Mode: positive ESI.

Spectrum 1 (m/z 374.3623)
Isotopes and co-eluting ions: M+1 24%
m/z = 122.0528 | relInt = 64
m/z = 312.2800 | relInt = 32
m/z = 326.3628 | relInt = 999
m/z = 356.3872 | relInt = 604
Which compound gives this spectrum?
Ion formula probably C22H48NO3+. A better scan would help confirm this. Retention 4764 s. Collision energy 35.

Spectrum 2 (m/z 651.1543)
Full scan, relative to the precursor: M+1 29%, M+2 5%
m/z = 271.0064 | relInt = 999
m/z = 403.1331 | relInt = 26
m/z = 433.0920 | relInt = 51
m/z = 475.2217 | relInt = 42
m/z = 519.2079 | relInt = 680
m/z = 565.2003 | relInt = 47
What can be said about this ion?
Composition C29H31O17+; not identified further. A better scan would help confirm this. Retention 4812 s. Collision energy 35.

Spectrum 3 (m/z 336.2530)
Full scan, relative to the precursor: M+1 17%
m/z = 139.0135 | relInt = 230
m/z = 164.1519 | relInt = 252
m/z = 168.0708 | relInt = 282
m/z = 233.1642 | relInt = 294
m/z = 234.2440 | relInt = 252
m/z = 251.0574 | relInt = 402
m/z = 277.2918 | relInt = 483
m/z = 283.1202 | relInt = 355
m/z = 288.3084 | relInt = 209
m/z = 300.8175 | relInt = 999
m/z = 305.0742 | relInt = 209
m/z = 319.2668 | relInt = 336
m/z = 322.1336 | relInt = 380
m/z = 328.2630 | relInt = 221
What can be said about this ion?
Ion formula probably C20H34NO3+. Much of the strong signal is not assigned to this ion. Retention 4771 s. Collision energy 35.

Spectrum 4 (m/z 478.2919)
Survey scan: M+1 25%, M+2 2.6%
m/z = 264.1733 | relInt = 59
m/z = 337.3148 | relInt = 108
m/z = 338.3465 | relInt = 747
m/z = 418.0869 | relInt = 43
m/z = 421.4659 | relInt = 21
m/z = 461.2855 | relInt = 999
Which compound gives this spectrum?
Ion formula probably C23H45NO7P+. A better scan would help confirm this. Retention 4799 s. Collision energy 35.

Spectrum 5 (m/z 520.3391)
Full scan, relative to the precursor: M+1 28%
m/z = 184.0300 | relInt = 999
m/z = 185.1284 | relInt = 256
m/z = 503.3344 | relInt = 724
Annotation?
Ion formula probably C26H51NO7P+. A better scan would help confirm this. Retention 4812 s. Collision energy 35.

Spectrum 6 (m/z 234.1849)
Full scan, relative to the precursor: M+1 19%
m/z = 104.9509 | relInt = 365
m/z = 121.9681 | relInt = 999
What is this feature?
Composition C15H24NO+; not identified further. A better scan would help confirm this. Much of the strong signal is not assigned to this ion. Retention 4805 s. Collision energy 35.

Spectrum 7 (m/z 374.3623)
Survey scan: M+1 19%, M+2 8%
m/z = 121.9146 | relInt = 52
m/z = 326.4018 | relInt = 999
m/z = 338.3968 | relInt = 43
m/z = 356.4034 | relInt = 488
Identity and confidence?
Ion formula probably C22H48NO3+. A better scan would help confirm this. Much of the strong signal is not assigned to this ion. Retention 4767 s. Collision energy 35.

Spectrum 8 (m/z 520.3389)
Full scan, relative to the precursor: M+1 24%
m/z = 184.0399 | relInt = 999 | annotation = C11H6NO2+
m/z = 185.1034 | relInt = 193
m/z = 502.3609 | relInt = 75
m/z = 503.3787 | relInt = 714
What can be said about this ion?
Ion formula probably C26H51NO7P+. A better scan would help confirm this. Estimated probability 0.88. Retention 4813 s. Collision energy 35.

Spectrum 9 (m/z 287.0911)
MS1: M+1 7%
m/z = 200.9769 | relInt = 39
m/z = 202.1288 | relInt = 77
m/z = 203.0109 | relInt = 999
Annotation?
Composition C16H15O5+; not identified further. A better scan would help confirm this. Retention 4781 s. Collision energy 35.

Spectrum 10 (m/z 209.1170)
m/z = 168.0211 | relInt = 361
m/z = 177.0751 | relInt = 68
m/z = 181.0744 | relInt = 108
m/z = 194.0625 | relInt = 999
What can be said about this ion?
Ion formula probably C12H17O3+. Much of the strong signal is not assigned to this ion. The spectrum may be mixed. Retention 4810 s. Collision energy 35.

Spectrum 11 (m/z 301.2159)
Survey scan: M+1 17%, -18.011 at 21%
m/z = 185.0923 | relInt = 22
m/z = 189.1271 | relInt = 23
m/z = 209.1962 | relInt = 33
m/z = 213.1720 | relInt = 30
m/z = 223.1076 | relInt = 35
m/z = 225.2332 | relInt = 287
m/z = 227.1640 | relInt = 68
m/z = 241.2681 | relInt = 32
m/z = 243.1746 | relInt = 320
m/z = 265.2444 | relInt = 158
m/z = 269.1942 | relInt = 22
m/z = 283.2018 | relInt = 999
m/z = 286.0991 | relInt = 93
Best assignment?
Ion formula probably C20H29O2+. Retention 4770 s. Collision energy 35.

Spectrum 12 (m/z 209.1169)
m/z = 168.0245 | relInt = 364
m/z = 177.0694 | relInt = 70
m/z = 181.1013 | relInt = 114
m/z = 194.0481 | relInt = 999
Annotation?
Composition C12H17O3+; not identified further. A better scan would help confirm this. Much of the strong signal is not assigned to this ion. Retention 4812 s. Collision energy 35.

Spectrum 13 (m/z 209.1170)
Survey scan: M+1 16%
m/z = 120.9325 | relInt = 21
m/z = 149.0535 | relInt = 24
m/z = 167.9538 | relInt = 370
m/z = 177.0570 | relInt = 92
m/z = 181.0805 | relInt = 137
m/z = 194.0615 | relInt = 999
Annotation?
Ion formula probably C12H17O3+. Much of the strong signal is not assigned to this ion. Retention 4776 s. Collision energy 35.

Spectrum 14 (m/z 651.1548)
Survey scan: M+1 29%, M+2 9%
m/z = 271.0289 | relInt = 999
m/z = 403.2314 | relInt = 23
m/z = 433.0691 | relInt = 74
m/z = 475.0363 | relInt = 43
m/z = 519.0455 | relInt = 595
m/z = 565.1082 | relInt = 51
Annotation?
Ranked ion formulas (unconfirmed): C21H37N2O17P2+ (92% of fragment height). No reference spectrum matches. Retention 4782 s. Collision energy 35.

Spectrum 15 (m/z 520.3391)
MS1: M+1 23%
m/z = 183.9634 | relInt = 999 | annotation = C2H3NO7P+
m/z = 271.0891 | relInt = 34
m/z = 272.1772 | relInt = 42
m/z = 335.3053 | relInt = 27
m/z = 502.3741 | relInt = 640
Identity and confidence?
Tentatively the lipid LPC 18:2 (C26H51NO7P, [M]+). Estimated probability 0.52. Retention 4808 s. Collision energy 35.

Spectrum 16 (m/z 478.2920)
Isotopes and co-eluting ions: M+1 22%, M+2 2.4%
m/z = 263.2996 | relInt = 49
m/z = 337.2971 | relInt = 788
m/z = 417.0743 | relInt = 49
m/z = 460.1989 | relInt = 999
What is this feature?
Ion formula probably C23H45NO7P+. A better scan would help confirm this. Much of the strong signal is not assigned to this ion. Retention 4796 s. Collision energy 35.

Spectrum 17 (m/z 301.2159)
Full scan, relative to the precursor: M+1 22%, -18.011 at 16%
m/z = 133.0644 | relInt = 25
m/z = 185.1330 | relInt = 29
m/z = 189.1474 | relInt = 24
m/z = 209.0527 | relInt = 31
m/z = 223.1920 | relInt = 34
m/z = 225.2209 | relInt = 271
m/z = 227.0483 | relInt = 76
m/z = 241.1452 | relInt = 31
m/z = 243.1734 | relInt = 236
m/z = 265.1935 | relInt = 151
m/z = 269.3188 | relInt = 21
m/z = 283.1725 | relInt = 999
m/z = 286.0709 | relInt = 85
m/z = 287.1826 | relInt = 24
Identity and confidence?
Ion formula probably C20H29O2+. A better scan would help confirm this. Much of the strong signal is not assigned to this ion. Retention 4775 s. Collision energy 35.

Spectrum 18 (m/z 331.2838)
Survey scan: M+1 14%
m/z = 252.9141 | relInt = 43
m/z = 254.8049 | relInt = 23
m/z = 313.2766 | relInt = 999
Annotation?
Ion formula probably C19H39O4+. Retention 4762 s. Collision energy 35.

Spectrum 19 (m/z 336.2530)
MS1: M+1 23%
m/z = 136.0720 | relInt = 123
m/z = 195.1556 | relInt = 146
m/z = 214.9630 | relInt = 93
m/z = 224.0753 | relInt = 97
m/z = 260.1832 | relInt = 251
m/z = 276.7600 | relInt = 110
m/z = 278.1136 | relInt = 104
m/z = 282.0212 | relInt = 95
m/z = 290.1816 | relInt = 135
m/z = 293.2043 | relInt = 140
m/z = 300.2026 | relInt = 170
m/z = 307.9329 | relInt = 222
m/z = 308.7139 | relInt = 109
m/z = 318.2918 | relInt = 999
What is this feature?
Ion formula probably C20H34NO3+. Much of the strong signal is not assigned to this ion. Retention 4782 s. Collision energy 35.

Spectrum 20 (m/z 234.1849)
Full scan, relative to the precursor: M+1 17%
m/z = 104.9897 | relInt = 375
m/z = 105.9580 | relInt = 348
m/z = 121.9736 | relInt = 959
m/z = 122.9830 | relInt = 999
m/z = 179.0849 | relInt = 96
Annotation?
Ion formula probably C15H24NO+. Much of the strong signal is not assigned to this ion. Retention 4810 s. Collision energy 35.

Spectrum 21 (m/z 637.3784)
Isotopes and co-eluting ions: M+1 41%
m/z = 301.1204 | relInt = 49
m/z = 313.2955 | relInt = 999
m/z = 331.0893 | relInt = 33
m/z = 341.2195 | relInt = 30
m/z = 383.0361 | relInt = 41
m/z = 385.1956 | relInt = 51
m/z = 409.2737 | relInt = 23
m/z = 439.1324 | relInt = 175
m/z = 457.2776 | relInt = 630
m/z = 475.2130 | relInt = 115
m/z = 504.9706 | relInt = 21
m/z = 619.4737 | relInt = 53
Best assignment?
Ion formula probably C31H57O13+. A better scan would help confirm this. Much of the strong signal is not assigned to this ion. Retention 4756 s. Collision energy 35.

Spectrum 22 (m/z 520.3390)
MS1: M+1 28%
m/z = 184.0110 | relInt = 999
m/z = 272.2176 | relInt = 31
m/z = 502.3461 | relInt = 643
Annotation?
Ion formula probably C26H51NO7P+. A better scan would help confirm this. Much of the strong signal is not assigned to this ion. Retention 4810 s. Collision energy 35.

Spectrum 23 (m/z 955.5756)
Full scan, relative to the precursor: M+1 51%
m/z = 460.2379 | relInt = 79
m/z = 461.2099 | relInt = 86
m/z = 478.2965 | relInt = 999 | annotation = C30H40NO4+
m/z = 479.2721 | relInt = 945
m/z = 537.9911 | relInt = 228
m/z = 565.5902 | relInt = 93 | annotation = C38H77O2+
m/z = 576.4418 | relInt = 72
m/z = 584.4940 | relInt = 186
m/z = 680.6819 | relInt = 149
m/z = 728.7131 | relInt = 121
m/z = 740.1895 | relInt = 176
m/z = 794.8435 | relInt = 186
m/z = 884.6522 | relInt = 93
m/z = 938.6297 | relInt = 260
Best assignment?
Tentatively the lipid LPE 18:2 (C23H44NO7P, [2M+H]+). Another ion of the same compound would help confirm this. Estimated probability 0.64. Retention 4781 s. Collision energy 35.

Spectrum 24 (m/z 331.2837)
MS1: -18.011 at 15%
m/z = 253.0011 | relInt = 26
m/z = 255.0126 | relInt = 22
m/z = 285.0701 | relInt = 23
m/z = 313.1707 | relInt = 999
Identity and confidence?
Ion formula probably C19H39O4+. A better scan would help confirm this. Much of the strong signal is not assigned to this ion. Retention 4758 s. Collision energy 35.

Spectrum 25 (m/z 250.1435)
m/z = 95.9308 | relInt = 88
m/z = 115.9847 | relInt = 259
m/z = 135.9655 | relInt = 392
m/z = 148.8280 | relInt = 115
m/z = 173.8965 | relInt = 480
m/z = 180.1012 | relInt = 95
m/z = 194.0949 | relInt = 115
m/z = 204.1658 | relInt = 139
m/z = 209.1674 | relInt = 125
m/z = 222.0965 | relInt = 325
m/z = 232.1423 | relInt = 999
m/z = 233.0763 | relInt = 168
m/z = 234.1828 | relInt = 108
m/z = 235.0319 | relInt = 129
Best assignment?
Ion formula probably C14H20NO3+. Much of the strong signal is not assigned to this ion. Retention 4790 s. Collision energy 35.

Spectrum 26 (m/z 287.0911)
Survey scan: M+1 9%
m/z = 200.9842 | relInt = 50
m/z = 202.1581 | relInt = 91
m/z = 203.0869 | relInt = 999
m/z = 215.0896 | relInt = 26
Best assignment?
Composition C16H15O5+; not identified further. A better scan would help confirm this. Retention 4780 s. Collision energy 35.

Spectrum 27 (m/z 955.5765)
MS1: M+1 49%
m/z = 461.1242 | relInt = 241
m/z = 473.2371 | relInt = 31
m/z = 478.3553 | relInt = 999
m/z = 479.4087 | relInt = 330 | annotation = C30H55O4+
m/z = 501.2988 | relInt = 43
m/z = 514.2863 | relInt = 35
m/z = 591.2734 | relInt = 61
m/z = 628.2853 | relInt = 54 | annotation = C23H52NO14P2+
m/z = 654.2725 | relInt = 47
m/z = 818.3046 | relInt = 88
m/z = 859.5444 | relInt = 84
m/z = 912.7053 | relInt = 31
m/z = 926.2364 | relInt = 43
What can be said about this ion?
Tentatively the lipid LPE 18:2 (C23H44NO7P, [2M+H]+). Another ion of the same compound would help confirm this. Estimated probability 0.58. Retention 4777 s. Collision energy 35.

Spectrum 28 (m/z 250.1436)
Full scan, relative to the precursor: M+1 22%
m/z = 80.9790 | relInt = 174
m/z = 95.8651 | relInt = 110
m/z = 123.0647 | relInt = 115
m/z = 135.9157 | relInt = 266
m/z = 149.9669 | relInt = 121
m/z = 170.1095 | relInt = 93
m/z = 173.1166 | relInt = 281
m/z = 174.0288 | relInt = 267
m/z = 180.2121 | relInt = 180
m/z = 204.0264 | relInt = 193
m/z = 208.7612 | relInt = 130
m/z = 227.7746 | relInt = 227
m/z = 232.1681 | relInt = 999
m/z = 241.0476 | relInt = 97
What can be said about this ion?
Ion formula probably C14H20NO3+. A better scan would help confirm this. Much of the strong signal is not assigned to this ion. Retention 4784 s. Collision energy 35.

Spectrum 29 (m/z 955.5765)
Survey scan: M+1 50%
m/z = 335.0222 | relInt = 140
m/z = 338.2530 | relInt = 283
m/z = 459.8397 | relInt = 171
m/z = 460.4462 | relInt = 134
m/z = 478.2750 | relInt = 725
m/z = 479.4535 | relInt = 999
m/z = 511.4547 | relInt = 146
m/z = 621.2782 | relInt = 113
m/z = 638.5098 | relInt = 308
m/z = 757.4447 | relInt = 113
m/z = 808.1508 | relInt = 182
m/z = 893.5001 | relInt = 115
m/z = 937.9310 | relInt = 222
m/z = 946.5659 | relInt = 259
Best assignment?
Ion formula probably C46H89N2O14P2+. Another ion of the same compound would help confirm this. Retention 4779 s. Collision energy 35.

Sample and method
Listed for the study as a whole: Petroselinum crispum, blank sample
Instrument: LTQ-FT (Thermo Fisher Scientific)
Run details: organism: Petroselinum crispum; tissue: shoot; treatment: greenhouse grown, 34S labeled
Project: LC-MS analysis of parsley
